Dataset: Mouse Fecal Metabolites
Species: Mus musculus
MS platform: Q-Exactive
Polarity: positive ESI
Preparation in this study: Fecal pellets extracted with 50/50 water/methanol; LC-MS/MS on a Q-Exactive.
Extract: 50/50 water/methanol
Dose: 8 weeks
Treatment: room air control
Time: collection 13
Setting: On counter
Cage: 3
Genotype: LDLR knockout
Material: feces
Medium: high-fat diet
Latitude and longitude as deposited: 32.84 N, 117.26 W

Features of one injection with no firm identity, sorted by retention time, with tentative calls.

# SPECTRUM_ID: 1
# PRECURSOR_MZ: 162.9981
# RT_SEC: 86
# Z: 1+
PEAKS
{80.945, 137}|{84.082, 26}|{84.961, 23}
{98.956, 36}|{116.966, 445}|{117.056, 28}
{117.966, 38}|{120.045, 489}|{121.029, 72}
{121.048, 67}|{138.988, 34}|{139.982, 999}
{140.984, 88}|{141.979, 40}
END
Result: Reads as inorganic or metal-containing ion.

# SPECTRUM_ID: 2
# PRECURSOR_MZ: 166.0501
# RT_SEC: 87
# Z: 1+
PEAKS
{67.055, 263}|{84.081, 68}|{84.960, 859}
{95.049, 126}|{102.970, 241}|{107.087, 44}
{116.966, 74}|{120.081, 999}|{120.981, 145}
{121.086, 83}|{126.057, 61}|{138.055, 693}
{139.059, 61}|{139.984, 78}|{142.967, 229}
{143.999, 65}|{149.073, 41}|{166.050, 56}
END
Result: Ion formula probably C8H8NO3+. This spectrum alone may not be enough to confirm it. Some main peaks are unassigned, so the spectrum may be mixed.

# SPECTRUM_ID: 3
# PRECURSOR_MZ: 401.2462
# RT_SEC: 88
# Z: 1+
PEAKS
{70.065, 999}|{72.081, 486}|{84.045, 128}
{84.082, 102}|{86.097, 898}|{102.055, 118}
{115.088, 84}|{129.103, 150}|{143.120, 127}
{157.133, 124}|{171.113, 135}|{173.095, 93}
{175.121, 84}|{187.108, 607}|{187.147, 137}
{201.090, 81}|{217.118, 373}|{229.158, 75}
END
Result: Small ions: 102.055 C4H8NO2+, 86.097 C5H12N+, 84.082 C5H10N+, 84.045 C4H6NO+, 72.081 C4H10N+, 70.065 C4H8N+. Commonly read as 86.097 (leucine or isoleucine immonium), 70.065 (proline immonium), though other structures fit. Formula candidates: C20H37N2O4S+ (82% of fragment height). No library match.
